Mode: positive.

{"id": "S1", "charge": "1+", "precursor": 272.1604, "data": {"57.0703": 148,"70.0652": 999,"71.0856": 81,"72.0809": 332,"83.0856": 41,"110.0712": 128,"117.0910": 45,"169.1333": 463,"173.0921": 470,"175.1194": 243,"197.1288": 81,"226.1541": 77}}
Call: Likely formula C12H21N3O4 ([M+H]+, ion C12H22N3O4+). Class: Carboxylic acids and derivatives. A better scan would help confirm this. RT = 77 s.
Chance of each structure for C12H21N3O4 [M+H]+: Val-Pro-Gly, CC(C)C(N)C(=O)N1CCCC1C(=O)NCC(=O)O: 0.41 | other: 0.59

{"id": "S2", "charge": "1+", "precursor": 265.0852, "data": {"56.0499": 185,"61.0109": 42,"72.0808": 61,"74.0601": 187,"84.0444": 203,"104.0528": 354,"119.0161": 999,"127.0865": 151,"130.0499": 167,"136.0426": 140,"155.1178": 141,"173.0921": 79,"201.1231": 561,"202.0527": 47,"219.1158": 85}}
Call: Mass differences fit C5H7NO3 to 136.0426. [M+H]+ of C9H16N2O5S; probably Glutamyl-S-methylcysteine, CSCC(NC(=O)CCC(N)C(=O)O)C(=O)O or a near isomer. Class: Carboxylic acids and derivatives. RT = 77 s.
Chance of each structure for C9H16N2O5S [M+H]+: Glutamyl-S-methylcysteine, CSCC(NC(=O)CCC(N)C(=O)O)C(=O)O: 0.40 | other: 0.60

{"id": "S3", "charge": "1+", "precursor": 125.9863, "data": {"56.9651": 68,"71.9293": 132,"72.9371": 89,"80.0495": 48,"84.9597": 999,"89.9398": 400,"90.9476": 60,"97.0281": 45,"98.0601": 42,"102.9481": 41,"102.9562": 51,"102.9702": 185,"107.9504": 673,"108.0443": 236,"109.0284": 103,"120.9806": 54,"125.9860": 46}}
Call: Reads as inorganic or metal-containing ion. RT = 78 s

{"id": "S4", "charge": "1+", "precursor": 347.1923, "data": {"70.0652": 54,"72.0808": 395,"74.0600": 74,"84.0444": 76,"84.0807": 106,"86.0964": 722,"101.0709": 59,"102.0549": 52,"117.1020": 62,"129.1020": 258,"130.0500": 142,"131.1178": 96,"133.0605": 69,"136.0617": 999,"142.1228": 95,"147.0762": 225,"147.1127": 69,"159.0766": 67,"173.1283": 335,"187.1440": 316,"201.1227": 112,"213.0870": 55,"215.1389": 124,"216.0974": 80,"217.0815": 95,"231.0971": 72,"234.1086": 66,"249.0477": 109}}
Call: Likely formula C14H26N4O6 ([M+H]+, ion C14H27N4O6+). Class: Polypeptides. RT = 79 s

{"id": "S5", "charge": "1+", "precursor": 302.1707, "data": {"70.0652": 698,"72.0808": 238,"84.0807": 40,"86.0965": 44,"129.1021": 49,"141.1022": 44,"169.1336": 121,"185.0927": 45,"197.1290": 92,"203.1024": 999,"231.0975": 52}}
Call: [M+H]+ of C13H23N3O5; a weak lead is Val-Pro-Ser, CC(C)C(N)C(=O)N1CCCC1C(=O)NC(CO)C(=O)O or something close to it. Class: Polypeptides. RT = 80 s.
Chance of each structure for C13H23N3O5 [M+H]+: Val-Pro-Ser, CC(C)C(N)C(=O)N1CCCC1C(=O)NC(CO)C(=O)O: 0.59 | other: 0.41

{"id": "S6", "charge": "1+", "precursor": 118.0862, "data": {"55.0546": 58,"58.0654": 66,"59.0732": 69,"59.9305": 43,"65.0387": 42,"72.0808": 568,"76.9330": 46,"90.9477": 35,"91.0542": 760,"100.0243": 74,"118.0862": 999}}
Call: Mass differences fit CH2O2 to 72.0808. Ion formula C5H12NO2+; adduct and structure open. A better scan would help confirm this. RT = 80 s

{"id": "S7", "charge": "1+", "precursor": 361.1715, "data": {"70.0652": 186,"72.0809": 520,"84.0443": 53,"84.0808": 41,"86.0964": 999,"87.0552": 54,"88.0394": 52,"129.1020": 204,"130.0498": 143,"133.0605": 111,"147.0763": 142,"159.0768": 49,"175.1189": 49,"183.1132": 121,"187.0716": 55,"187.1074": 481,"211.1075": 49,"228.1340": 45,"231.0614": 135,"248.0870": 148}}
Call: Likely formula C14H24N4O7 ([M+H]+, ion C14H25N4O7+). Class: Polypeptides. RT = 81 s.
Chance of each structure for C14H24N4O7 [M+H]+: Leu-Asn-Asp, CC(C)CC(N)C(=O)NC(CC(N)=O)C(=O)NC(CC(=O)O)C(=O)O: 0.11 | Ile-Asn-Asp, CCC(C)C(N)C(=O)NC(CC(N)=O)C(=O)NC(CC(=O)O)C(=O)O: 0.06 | other: 0.83

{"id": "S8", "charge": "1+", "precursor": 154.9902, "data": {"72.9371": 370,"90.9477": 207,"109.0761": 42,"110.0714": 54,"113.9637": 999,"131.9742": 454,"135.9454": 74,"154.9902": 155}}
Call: Reads as inorganic or metal-containing ion. RT = 83 s

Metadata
Organism listed for the study: Mammalia
Acquired on: Q Exactive
Method: LC-MS/MS, Q Exactive, DDA
Material: in vitro digested food
Extract: 50% methanol
Study: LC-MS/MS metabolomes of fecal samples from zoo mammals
